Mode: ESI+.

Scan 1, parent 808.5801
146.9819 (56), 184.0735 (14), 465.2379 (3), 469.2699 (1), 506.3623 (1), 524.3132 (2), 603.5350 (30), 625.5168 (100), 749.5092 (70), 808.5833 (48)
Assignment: Best ion formula, uncertain: C44H84NNaO8P+. Class: Glycerophospholipids. (p = 0.64). RT = 21.1 min.
Peak assignments: 808.5833 = precursor; 749.5092 = C41H75NaO8P+ (loss of C3H9N); 146.9819 = C2H5NaO4P+

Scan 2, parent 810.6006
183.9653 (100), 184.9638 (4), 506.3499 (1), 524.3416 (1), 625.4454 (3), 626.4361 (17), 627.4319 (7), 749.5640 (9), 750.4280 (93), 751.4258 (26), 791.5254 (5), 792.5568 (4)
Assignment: Best ion formula, uncertain: C46H85NO8P+. A better scan would help confirm this. Much of the strong signal is not assigned to this ion. RT = 21.1 min

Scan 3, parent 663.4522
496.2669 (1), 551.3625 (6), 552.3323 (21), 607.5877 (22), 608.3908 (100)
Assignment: Composition C42H64O4P+; not identified further. A better scan would help confirm this. Much of the strong signal is not assigned to this ion. RT = 21.1 min

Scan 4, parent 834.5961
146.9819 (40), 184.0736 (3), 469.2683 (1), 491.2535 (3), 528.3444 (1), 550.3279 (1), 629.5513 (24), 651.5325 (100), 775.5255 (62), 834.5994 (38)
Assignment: Best ion formula, uncertain: C46H86NNaO8P+. Class: Glycerophospholipids. (p = 0.59). RT = 21.4 min.
Peak assignments: 834.5994 = precursor; 775.5255 = C43H77NaO8P+ (loss of C3H9N); 629.5513 = C41H73O4+; 146.9819 = C2H5NaO4P+

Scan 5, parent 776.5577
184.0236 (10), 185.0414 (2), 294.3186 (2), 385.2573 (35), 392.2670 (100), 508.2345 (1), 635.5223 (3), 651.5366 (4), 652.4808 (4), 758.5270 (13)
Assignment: Best ion formula, uncertain: C45H79NO7P+. A better scan would help confirm this. RT = 21.5 min

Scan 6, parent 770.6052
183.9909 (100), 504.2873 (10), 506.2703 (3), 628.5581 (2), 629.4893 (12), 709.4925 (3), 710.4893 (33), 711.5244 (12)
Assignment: Best ion formula, uncertain: C44H85NO7P+. RT = 21.5 min

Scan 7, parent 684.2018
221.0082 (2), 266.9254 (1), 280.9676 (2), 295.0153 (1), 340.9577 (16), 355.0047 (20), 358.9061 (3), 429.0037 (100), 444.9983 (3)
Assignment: Likely siloxane background ion. A better scan would help confirm this. (p = 0.93). RT = 21.5 min

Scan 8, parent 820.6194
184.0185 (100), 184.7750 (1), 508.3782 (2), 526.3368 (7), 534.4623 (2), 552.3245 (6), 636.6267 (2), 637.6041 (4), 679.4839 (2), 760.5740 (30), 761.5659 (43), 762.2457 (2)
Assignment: Best ion formula, uncertain: C48H87NO7P+. A better scan would help confirm this. Much of the strong signal is not assigned to this ion. RT = 21.6 min

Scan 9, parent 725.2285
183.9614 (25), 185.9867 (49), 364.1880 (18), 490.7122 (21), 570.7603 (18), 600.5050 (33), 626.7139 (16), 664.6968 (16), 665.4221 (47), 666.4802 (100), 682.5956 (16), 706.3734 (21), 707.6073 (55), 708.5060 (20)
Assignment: Best ion formula, uncertain: C33H41O18+. Much of the strong signal is not assigned to this ion. RT = 21.6 min

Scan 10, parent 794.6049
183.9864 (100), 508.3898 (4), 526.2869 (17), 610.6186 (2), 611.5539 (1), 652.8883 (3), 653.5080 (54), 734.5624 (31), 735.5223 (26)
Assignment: Best ion formula, uncertain: C46H85NO7P+. A better scan would help confirm this. RT = 21.6 min

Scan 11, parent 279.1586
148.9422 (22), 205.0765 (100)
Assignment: Composition C16H23O4+; not identified further. A better scan would help confirm this. Much of the strong signal is not assigned to this ion. RT = 21.6 min

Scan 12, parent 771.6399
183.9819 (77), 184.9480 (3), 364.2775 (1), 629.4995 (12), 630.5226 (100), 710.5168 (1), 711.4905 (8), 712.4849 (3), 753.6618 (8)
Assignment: Tentatively the lipid SM 39:2;O2 (C44H87N2O6P, [M+H]+). A better scan would help confirm this. (p = 0.55). RT = 21.7 min.
Peak assignments: 630.5226 = C36H73NO5P+; 629.4995 = C35H70N2O5P+

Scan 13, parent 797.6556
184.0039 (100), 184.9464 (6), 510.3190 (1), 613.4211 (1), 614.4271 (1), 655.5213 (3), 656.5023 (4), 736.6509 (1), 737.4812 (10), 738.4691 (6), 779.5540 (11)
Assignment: Best ion formula, uncertain: C46H90N2O6P+. A better scan would help confirm this. RT = 21.7 min

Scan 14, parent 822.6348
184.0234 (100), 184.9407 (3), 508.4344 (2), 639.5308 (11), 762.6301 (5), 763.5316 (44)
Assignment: Best ion formula, uncertain: C48H89NO7P+. A better scan would help confirm this. RT = 21.7 min

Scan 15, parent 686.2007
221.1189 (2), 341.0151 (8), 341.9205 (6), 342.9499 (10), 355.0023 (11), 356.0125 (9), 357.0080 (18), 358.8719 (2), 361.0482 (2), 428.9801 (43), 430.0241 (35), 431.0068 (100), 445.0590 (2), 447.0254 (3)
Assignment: Likely siloxane background ion. A better scan would help confirm this. (p = 0.93). RT = 21.7 min

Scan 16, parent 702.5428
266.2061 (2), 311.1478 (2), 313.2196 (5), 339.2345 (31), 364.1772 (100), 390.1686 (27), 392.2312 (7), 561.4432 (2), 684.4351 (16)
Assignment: Composition C39H77NO7P+; not identified further. A better scan would help confirm this. RT = 21.8 min

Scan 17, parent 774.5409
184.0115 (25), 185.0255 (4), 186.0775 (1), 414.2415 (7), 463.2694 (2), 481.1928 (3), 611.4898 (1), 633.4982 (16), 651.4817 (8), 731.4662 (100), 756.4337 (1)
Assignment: Best ion formula, uncertain: C43H78NNaO7P+. A better scan would help confirm this. Much of the strong signal is not assigned to this ion. RT = 21.9 min

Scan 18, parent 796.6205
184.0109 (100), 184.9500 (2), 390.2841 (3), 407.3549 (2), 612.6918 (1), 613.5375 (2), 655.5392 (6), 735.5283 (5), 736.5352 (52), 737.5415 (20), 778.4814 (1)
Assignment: Best ion formula, uncertain: C46H87NO7P+. Another ion of the same compound would help confirm this. Much of the strong signal is not assigned to this ion. RT = 22.0 min

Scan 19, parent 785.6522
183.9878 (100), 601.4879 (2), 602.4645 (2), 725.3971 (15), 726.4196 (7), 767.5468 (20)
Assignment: Composition C45H90N2O6P+; not identified further. RT = 22.0 min

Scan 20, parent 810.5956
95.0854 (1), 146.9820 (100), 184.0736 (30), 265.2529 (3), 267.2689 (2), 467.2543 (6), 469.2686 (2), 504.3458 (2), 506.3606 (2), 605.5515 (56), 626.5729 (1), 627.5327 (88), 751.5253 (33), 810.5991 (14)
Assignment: Best ion formula, uncertain: C44H86NNaO8P+. A better scan would help confirm this. (p = 0.83). RT = 22.1 min.
Peak assignments: 810.5991 = precursor; 751.5253 = C41H77NaO8P+ (loss of C3H9N); 605.5515 = C39H73O4+; 467.2543 = C23H41NaO6P+; 146.9820 = C2H5NaO4P+

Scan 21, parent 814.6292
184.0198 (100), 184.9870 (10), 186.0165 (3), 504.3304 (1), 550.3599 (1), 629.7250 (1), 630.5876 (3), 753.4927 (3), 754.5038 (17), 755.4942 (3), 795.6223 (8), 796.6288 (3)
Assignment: Best ion formula, uncertain: C46H89NO8P+. A better scan would help confirm this. RT = 22.1 min

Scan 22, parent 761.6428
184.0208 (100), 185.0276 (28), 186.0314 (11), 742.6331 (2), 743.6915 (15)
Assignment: Best ion formula, uncertain: C43H88N2O6P+. The selected precursor is its M+2 isotope peak. RT = 22.2 min

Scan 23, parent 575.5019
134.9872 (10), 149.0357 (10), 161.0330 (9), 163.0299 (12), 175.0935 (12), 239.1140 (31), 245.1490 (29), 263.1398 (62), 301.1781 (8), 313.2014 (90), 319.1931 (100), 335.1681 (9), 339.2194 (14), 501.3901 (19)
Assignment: Composition C37H67O4+; not identified further. A better scan would help confirm this. Much of the strong signal is not assigned to this ion. RT = 22.3 min

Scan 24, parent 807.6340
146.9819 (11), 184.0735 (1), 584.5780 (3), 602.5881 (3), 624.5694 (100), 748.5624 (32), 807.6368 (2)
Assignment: Tentatively the lipid SM 40:2;O2 (C45H89N2O6P, [M+Na]+). (p = 0.51). RT = 22.4 min.
Peak assignments: 807.6368 = precursor; 748.5624 = C42H80NNaO6P+ (loss of C3H9N); 146.9819 = C2H5NaO4P+

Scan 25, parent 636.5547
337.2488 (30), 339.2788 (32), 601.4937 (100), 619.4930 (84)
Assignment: Best ion formula, uncertain: C39H74NO5+. A better scan would help confirm this. Much of the strong signal is not assigned to this ion. RT = 22.4 min

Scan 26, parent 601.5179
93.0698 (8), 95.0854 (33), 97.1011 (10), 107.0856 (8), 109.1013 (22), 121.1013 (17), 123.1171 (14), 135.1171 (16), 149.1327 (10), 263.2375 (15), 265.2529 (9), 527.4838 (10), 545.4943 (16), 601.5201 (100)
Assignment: Best ion formula, uncertain: C39H69O4+. (p = 0.85). RT = 22.4 min.
Peak assignments: 601.5201 = precursor; 545.4943 = C36H65O3+ (loss of C3H4O); 527.4838 = C36H63O2+ (loss of C3H6O2); 265.2529 = C18H33O+; 263.2375 = C18H31O+; 149.1327 = C11H17+; 135.1171 = C10H15+; 123.1171 = C9H15+; 121.1013 = C9H13+; 109.1013 = C8H13+; 107.0856 = C8H11+; 97.1011 = C7H13+; 95.0854 = C7H11+; 93.0698 = C7H9+

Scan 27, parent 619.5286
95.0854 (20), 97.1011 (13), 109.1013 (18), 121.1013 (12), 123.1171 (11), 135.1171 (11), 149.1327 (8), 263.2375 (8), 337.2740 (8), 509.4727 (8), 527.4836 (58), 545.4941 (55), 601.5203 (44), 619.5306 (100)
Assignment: Ion C39H71O5+, likely [M+H]+ of C39H70O5; structure open. (p = 0.85). RT = 22.5 min.
Peak assignments: 619.5306 = precursor; 601.5203 = C39H69O4+ (loss of H2O); 545.4941 = C36H65O3+ (loss of C3H6O2); 527.4836 = C36H63O2+ (loss of C3H8O3); 509.4727 = C36H61O+; 337.2740 = C21H37O3+; 263.2375 = C18H31O+; 149.1327 = C11H17+; 135.1171 = C10H15+; 123.1171 = C9H15+; 121.1013 = C9H13+; 109.1013 = C8H13+; 97.1011 = C7H13+; 95.0854 = C7H11+

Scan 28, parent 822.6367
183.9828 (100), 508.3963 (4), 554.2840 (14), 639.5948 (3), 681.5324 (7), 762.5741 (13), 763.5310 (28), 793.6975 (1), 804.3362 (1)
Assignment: Best ion formula, uncertain: C48H89NO7P+. A better scan would help confirm this. Much of the strong signal is not assigned to this ion. RT = 22.5 min

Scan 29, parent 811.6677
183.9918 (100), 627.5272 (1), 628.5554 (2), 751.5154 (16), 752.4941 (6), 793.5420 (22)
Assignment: Tentatively the lipid SM 42:3;O2 (C47H91N2O6P, [M+H]+). A better scan would help confirm this. (p = 0.64). RT = 22.6 min.
Peak assignments: 183.9918 = C7H5O4P+•

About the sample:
Mass spectrometer: LTQ Velos ETD
Run type: pooled QC
Method: LC-MS/MS lipidomics positive mode
Project: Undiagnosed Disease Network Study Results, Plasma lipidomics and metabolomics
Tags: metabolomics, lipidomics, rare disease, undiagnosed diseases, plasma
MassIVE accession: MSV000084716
